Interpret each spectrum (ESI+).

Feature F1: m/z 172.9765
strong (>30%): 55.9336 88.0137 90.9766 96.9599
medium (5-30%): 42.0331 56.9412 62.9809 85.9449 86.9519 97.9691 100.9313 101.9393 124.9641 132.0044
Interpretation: Likely inorganic or metal-containing ion. Retention time: 147 s.

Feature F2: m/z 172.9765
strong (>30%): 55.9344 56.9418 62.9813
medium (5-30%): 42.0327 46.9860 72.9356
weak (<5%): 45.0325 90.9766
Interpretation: Likely inorganic or metal-containing ion. Retention time: 147 s.

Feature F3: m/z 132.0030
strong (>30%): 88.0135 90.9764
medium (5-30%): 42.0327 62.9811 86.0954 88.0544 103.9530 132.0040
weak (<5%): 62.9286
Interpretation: Probably not a sample metabolite as such: salt cluster ion, C3H4NO2Na2+. A better scan would help confirm this. Retention time: 148 s.

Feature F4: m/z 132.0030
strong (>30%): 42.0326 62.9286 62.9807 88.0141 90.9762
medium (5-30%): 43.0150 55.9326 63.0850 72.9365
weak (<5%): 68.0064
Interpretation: Likely inorganic or metal-containing ion. Retention time: 148 s.

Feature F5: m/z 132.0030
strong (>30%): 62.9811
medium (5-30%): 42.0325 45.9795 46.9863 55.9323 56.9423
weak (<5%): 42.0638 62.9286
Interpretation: Likely inorganic or metal-containing ion. Retention time: 149 s.

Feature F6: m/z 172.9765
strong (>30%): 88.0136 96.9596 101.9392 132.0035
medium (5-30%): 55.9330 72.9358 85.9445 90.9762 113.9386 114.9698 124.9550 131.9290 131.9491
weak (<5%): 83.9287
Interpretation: Likely inorganic or metal-containing ion. Retention time: 149 s.

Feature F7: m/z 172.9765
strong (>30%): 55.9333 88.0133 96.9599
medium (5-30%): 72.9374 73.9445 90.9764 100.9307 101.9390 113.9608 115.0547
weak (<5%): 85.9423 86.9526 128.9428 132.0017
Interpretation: Likely inorganic or metal-containing ion. Retention time: 149 s.

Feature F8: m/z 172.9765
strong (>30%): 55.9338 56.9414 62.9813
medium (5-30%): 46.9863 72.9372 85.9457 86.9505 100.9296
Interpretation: Likely inorganic or metal-containing ion. Retention time: 149 s.

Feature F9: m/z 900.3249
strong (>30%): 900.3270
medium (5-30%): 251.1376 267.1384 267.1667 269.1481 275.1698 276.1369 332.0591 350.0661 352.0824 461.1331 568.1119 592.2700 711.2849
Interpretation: Formula: undetermined. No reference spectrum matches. Retention time: 149 s.

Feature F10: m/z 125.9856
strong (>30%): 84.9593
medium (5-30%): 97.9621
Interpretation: Likely inorganic or metal-containing ion. A better scan would help confirm this. Retention time: 150 s.

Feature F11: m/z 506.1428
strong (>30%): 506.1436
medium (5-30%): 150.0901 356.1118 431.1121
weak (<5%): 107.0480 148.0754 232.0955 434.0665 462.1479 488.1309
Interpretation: Ion formula probably C27H24NO9+. Retention time: 150 s.
Fragment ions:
- 506.1436 C27H24NO9+ (precursor)
- 488.1309 C27H22NO8+ loss of H2O
- 431.1121 C25H19O7+ loss of C2H5NO2
- 356.1118 C19H18NO6+
- 232.0955 C13H14NO3+
- 150.0901 C9H12NO+
- 148.0754 C9H10NO+
- 107.0480 C7H7O+

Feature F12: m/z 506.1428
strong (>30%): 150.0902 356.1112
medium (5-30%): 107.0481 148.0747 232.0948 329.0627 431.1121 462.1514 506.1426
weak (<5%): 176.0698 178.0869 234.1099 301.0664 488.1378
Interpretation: Ion formula probably C27H24NO9+. Retention time: 150 s.
Fragment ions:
- 506.1426 C27H24NO9+ (precursor)
- 462.1514 C26H24NO7+ loss of CO2
- 431.1121 C25H19O7+ loss of C2H5NO2
- 356.1112 C19H18NO6+
- 232.0948 C13H14NO3+
- 176.0698 C10H10NO2+
- 150.0902 C9H12NO+
- 148.0747 C9H10NO+
- 107.0481 C7H7O+

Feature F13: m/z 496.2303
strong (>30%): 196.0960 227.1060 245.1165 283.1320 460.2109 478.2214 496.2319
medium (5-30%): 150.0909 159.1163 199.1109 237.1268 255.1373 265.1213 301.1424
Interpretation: Ion formula probably C28H34NO7+. This ion alone may not settle the call. Retention time: 151 s.
Fragment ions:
- 496.2319 C28H34NO7+ (precursor)
- 478.2214 C28H32NO6+ loss of H2O
- 460.2109 C28H30NO5+ loss of 2 H2O
- 301.1424 C18H21O4+
- 283.1320 C18H19O3+
- 265.1213 C18H17O2+
- 255.1373 C17H19O2+
- 245.1165 C15H17O3+
- 237.1268 C17H17O+
- 227.1060 C15H15O2+
- 199.1109 C14H15O+
- 196.0960 C10H14NO3+
- 159.1163 C12H15+
- 150.0909 C9H12NO+

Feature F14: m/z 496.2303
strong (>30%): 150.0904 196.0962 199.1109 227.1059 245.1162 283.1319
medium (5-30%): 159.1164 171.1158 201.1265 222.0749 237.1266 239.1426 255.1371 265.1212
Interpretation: Ion formula probably C28H34NO7+. This ion alone may not settle the call. Retention time: 151 s.
Fragment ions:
- 283.1319 C18H19O3+
- 265.1212 C18H17O2+
- 255.1371 C17H19O2+
- 245.1162 C15H17O3+
- 239.1426 C17H19O+
- 237.1266 C17H17O+
- 227.1059 C15H15O2+
- 222.0749 C11H12NO4+
- 201.1265 C14H17O+
- 199.1109 C14H15O+
- 196.0962 C10H14NO3+
- 171.1158 C13H15+
- 159.1164 C12H15+
- 150.0904 C9H12NO+

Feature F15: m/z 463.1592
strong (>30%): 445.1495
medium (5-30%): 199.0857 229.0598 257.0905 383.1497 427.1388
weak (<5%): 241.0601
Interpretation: Likely formula C24H22N4O6 ([M+H]+, ion C24H23N4O6+). Retention time: 152 s.
Fragment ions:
- 445.1495 C24H21N4O5+ loss of H2O
- 427.1388 C24H19N4O4+ loss of 2 H2O
- 257.0905 C14H13N2O3+
- 229.0598 C12H9N2O3+
- 199.0857 C12H11N2O+

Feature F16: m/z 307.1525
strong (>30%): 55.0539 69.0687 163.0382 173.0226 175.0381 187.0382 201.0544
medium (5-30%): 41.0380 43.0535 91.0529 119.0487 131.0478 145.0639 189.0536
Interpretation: Likely formula C17H22O5 ([M+H]+, ion C17H23O5+). A better scan would help confirm this. Retention time: 153 s.
Fragment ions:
- 189.0536 C11H9O3+
- 175.0381 C10H7O3+
- 163.0382 C9H7O3+
- 145.0639 C10H9O+
- 131.0478 C9H7O+
- 119.0487 C8H7O+
- 91.0529 C7H7+
- 69.0687 C5H9+
- 55.0539 C4H7+
- 43.0535 C3H7+
- 41.0380 C3H5+
Ranked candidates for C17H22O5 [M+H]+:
- CCCCCCCC1CC2=CC(=O)C(C(=O)O)=C(O)C2=CO1: 14%
- none of these: 86%

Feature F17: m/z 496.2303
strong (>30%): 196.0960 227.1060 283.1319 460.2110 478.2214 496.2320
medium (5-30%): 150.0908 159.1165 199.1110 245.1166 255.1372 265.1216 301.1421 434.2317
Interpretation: Ion formula probably C28H34NO7+. This ion alone may not settle the call. Retention time: 154 s.
Fragment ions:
- 496.2320 C28H34NO7+ (precursor)
- 478.2214 C28H32NO6+ loss of H2O
- 460.2110 C28H30NO5+ loss of 2 H2O
- 434.2317 C27H32NO4+ loss of CH2O3
- 301.1421 C18H21O4+
- 283.1319 C18H19O3+
- 265.1216 C18H17O2+
- 255.1372 C17H19O2+
- 245.1166 C15H17O3+
- 227.1060 C15H15O2+
- 199.1110 C14H15O+
- 196.0960 C10H14NO3+
- 159.1165 C12H15+
- 150.0908 C9H12NO+

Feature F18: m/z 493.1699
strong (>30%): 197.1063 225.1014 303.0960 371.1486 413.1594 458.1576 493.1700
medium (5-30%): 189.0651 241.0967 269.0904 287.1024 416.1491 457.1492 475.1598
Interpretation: Neutral losses: H2O to 475.1598, 2 H2O to 457.1492. Ranked ion formulas (unconfirmed): C25H25N4O7+ 0.15; C23H30N2O8P+ 0.10. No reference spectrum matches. Retention time: 154 s.

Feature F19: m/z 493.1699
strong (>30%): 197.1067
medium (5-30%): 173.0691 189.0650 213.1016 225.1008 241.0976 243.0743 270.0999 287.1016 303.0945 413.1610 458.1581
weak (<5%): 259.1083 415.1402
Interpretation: Ranked ion formulas (unconfirmed): C25H25N4O7+ 0.14. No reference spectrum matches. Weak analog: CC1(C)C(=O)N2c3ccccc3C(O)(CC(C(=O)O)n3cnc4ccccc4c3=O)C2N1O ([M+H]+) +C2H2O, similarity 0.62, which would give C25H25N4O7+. Retention time: 154 s.

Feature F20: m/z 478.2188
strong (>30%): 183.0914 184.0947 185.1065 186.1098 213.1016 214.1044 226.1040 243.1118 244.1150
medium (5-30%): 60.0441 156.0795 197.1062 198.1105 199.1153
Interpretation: Likely formula C28H31NO6 ([M+H]+, ion C28H32NO6+). A better scan would help confirm this. Retention time: 154 s.
Fragment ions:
- 244.1150 C11H18NO5+
- 214.1044 C10H16NO4+
- 198.1105 C10H16NO3+
- 186.1098 C9H16NO3+
- 184.0947 C9H14NO3+
- 156.0795 C11H10N+
- 60.0441 C2H6NO+

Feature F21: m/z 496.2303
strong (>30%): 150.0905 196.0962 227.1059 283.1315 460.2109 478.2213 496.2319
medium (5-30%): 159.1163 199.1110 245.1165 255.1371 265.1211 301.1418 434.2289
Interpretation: Ion formula probably C28H34NO7+. This ion alone may not settle the call. Retention time: 156 s.
Fragment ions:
- 496.2319 C28H34NO7+ (precursor)
- 478.2213 C28H32NO6+ loss of H2O
- 460.2109 C28H30NO5+ loss of 2 H2O
- 434.2289 C27H32NO4+ loss of CH2O3
- 301.1418 C18H21O4+
- 283.1315 C18H19O3+
- 265.1211 C18H17O2+
- 255.1371 C17H19O2+
- 245.1165 C15H17O3+
- 227.1059 C15H15O2+
- 199.1110 C14H15O+
- 196.0962 C10H14NO3+
- 159.1163 C12H15+
- 150.0905 C9H12NO+

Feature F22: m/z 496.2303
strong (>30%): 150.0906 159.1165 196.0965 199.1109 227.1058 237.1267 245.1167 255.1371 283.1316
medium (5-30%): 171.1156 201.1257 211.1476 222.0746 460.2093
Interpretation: Ion formula probably C28H34NO7+. This ion alone may not settle the call. Retention time: 156 s.
Fragment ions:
- 460.2093 C28H30NO5+ loss of 2 H2O
- 283.1316 C18H19O3+
- 255.1371 C17H19O2+
- 245.1167 C15H17O3+
- 237.1267 C17H17O+
- 227.1058 C15H15O2+
- 222.0746 C11H12NO4+
- 211.1476 C16H19+
- 201.1257 C14H17O+
- 199.1109 C14H15O+
- 196.0965 C10H14NO3+
- 171.1156 C13H15+
- 159.1165 C12H15+
- 150.0906 C9H12NO+

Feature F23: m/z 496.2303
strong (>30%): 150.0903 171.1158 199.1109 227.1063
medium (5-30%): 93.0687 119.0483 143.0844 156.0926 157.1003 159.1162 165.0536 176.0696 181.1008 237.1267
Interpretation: Ion formula probably C28H34NO7+. This ion alone may not settle the call. Retention time: 156 s.
Fragment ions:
- 237.1267 C17H17O+
- 227.1063 C15H15O2+
- 199.1109 C14H15O+
- 181.1008 C14H13+
- 176.0696 C10H10NO2+
- 171.1158 C13H15+
- 165.0536 C9H9O3+
- 159.1162 C12H15+
- 157.1003 C12H13+
- 150.0903 C9H12NO+
- 143.0844 C11H11+
- 119.0483 C8H7O+
- 93.0687 C7H9+

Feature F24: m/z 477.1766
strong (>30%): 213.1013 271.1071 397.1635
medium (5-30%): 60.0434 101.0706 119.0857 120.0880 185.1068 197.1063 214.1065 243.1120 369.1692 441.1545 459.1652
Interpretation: Likely formula C25H24N4O6 ([M+H]+, ion C25H25N4O6+). A better scan would help confirm this. Retention time: 157 s.
Fragment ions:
- 459.1652 C25H23N4O5+ loss of H2O
- 441.1545 C25H21N4O4+ loss of 2 H2O
- 271.1071 C15H15N2O3+
- 243.1120 C14H15N2O2+
- 213.1013 C13H13N2O+
- 197.1063 C13H13N2+
- 185.1068 C12H13N2+
- 119.0857 C9H11+
- 101.0706 C4H9N2O+
- 60.0434 C2H6NO+
Ranked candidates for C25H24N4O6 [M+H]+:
- CC(=O)c1nc2ccccc2c(=O)n1C(CC1(O)c2ccccc2N2C(=O)C(C)(C)NC21)C(=O)O: 13%
- none of these: 87%

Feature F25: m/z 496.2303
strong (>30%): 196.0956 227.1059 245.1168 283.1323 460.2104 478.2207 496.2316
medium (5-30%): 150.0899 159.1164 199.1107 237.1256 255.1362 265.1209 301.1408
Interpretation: Ion formula probably C28H34NO7+. This ion alone may not settle the call. Retention time: 158 s.
Fragment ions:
- 496.2316 C28H34NO7+ (precursor)
- 478.2207 C28H32NO6+ loss of H2O
- 460.2104 C28H30NO5+ loss of 2 H2O
- 301.1408 C18H21O4+
- 283.1323 C18H19O3+
- 265.1209 C18H17O2+
- 255.1362 C17H19O2+
- 245.1168 C15H17O3+
- 237.1256 C17H17O+
- 227.1059 C15H15O2+
- 199.1107 C14H15O+
- 196.0956 C10H14NO3+
- 159.1164 C12H15+
- 150.0899 C9H12NO+

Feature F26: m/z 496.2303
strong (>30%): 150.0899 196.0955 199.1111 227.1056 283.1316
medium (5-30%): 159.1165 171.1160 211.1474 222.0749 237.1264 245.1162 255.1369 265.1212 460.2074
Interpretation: Ion formula probably C28H34NO7+. This ion alone may not settle the call. Retention time: 158 s.
Fragment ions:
- 460.2074 C28H30NO5+ loss of 2 H2O
- 283.1316 C18H19O3+
- 265.1212 C18H17O2+
- 255.1369 C17H19O2+
- 245.1162 C15H17O3+
- 237.1264 C17H17O+
- 227.1056 C15H15O2+
- 222.0749 C11H12NO4+
- 211.1474 C16H19+
- 199.1111 C14H15O+
- 196.0955 C10H14NO3+
- 171.1160 C13H15+
- 159.1165 C12H15+
- 150.0899 C9H12NO+

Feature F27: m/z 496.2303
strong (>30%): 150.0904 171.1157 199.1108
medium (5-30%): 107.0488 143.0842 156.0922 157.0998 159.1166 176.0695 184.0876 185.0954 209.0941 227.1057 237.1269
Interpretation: Ion formula probably C28H34NO7+. This ion alone may not settle the call. Retention time: 158 s.
Fragment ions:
- 237.1269 C17H17O+
- 227.1057 C15H15O2+
- 209.0941 C15H13O+
- 199.1108 C14H15O+
- 185.0954 C13H13O+
- 176.0695 C10H10NO2+
- 171.1157 C13H15+
- 159.1166 C12H15+
- 157.0998 C12H13+
- 150.0904 C9H12NO+
- 143.0842 C11H11+
- 107.0488 C7H7O+

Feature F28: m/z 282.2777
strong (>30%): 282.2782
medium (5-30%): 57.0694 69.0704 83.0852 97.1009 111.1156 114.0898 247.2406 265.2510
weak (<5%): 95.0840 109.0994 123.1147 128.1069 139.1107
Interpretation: A weak lead: FA 18:1 amide, C18H35NO, [M+H]+. Retention time: 158 s.
Fragment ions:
- 282.2782 C18H36NO+ (precursor)
- 265.2510 C18H33O+ loss of NH3
- 247.2406 C18H31+ loss of H2O + NH3
- 139.1107 C9H15O+
- 128.1069 C7H14NO+
- 123.1147 C9H15+
- 114.0898 C6H12NO+
- 111.1156 C8H15+
- 109.0994 C8H13+
- 97.1009 C7H13+
- 95.0840 C7H11+
- 83.0852 C6H11+
- 69.0704 C5H9+
- 57.0694 C4H9+

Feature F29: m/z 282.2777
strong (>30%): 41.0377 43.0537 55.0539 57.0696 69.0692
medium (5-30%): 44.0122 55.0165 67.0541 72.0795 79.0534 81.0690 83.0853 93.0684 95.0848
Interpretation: A weak lead: FA 18:1 amide, C18H35NO, [M+H]+. A better scan would help confirm this. Retention time: 159 s.
Fragment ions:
- 95.0848 C7H11+
- 93.0684 C7H9+
- 83.0853 C6H11+
- 81.0690 C6H9+
- 79.0534 C6H7+
- 72.0795 C4H10N+
- 69.0692 C5H9+
- 67.0541 C5H7+
- 57.0696 C4H9+
- 55.0539 C4H7+
- 55.0165 C3H3O+
- 44.0122 CH2NO+
- 43.0537 C3H7+
- 41.0377 C3H5+

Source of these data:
Species: Penicillium atrosanguineum
Mass spectrometer: 6545 Q-TOF LC/MS
Medium: PDB MP
Strain: 34669
Extract: methanol 1:1
Genotype: wild type
Time: 11 days
Title: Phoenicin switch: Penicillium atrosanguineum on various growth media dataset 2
Tags: Penicillium, phoenicin
